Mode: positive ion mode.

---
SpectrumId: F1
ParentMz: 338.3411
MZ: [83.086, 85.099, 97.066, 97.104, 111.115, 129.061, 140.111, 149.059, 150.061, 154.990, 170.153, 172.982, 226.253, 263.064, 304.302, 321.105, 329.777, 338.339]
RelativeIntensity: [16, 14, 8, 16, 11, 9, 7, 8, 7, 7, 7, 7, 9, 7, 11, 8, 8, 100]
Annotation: Tentative composition C22H44NO+. Retention time: 682 s.

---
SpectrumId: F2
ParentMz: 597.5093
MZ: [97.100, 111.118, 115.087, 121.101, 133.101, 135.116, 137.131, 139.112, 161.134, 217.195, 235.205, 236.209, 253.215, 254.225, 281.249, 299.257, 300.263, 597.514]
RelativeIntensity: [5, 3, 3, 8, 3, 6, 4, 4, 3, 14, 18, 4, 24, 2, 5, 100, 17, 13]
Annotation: Tentative composition C36H69O6+. Retention time: 683 s.
Peaks: m/z 97.100 C7H13+ | m/z 121.101 C9H13+ | m/z 135.116 C10H15+ | m/z 217.195 C16H25+ | m/z 235.205 C16H27O+ | m/z 253.215 C16H29O2+ | m/z 299.257 C18H35O3+ | m/z 597.514 precursor

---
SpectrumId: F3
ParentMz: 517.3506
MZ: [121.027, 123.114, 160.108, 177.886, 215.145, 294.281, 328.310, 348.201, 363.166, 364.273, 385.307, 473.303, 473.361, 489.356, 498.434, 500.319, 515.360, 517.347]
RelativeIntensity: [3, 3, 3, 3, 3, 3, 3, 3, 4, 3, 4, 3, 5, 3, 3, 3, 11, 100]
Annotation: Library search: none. No confident formula. Neutral losses: CO to 489.356, CO2 to 473.361, C5H8O4 to 385.307. Retention time: 683 s.

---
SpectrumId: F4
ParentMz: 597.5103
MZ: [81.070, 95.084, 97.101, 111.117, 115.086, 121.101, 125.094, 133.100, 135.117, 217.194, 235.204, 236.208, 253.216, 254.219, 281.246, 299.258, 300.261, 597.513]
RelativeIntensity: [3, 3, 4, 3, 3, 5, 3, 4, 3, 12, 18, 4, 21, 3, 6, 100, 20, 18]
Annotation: Tentative composition C36H69O6+. Retention time: 684 s.
Peaks: m/z 121.101 C9H13+ | m/z 133.100 C10H13+ | m/z 217.194 C16H25+ | m/z 235.204 C16H27O+ | m/z 253.216 C16H29O2+ | m/z 281.246 C18H33O2+ | m/z 299.258 C18H35O3+ | m/z 597.513 precursor

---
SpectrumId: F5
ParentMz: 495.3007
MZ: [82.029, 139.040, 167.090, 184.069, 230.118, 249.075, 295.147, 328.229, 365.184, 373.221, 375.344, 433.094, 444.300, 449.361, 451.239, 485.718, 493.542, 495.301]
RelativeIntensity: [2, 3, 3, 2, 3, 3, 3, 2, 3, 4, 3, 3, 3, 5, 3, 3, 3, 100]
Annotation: Tentative composition C29H45NaO3P+. This ion alone may not settle the call. Retention time: 684 s.

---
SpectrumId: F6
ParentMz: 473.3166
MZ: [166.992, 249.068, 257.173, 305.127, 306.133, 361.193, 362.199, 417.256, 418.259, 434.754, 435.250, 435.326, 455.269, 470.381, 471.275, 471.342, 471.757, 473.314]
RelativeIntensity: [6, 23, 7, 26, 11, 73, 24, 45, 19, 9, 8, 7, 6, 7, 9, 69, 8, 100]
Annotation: Ion formula C29H46O3P+; adduct and structure open. This scan alone may not settle the call. Retention time: 686 s.

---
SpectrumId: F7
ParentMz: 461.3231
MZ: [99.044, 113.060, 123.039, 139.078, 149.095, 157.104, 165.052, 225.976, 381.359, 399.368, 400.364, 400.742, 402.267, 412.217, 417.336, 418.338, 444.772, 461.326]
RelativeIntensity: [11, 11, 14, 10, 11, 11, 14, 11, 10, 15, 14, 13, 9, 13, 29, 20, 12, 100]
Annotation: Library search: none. No confident formula. Fragments with one fitting formula: 113.060 C6H9O2+, 99.044 C5H7O2+. Retention time: 686 s.

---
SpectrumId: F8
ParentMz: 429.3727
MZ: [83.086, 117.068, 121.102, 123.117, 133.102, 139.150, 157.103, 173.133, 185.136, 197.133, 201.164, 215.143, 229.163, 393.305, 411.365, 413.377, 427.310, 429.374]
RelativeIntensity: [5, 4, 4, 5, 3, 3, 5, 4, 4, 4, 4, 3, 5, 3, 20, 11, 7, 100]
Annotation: Tentative composition C29H49O2+. Retention time: 690 s.

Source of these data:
Sample origin: Mus musculus
MS platform: Bruker impact HD (Q-TOF)
Run details: material: feces; time: embryonic day 17.5
Title: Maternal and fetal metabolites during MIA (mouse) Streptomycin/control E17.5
Keywords: microbiome, fetomaternal, pregnancy, antibiotics
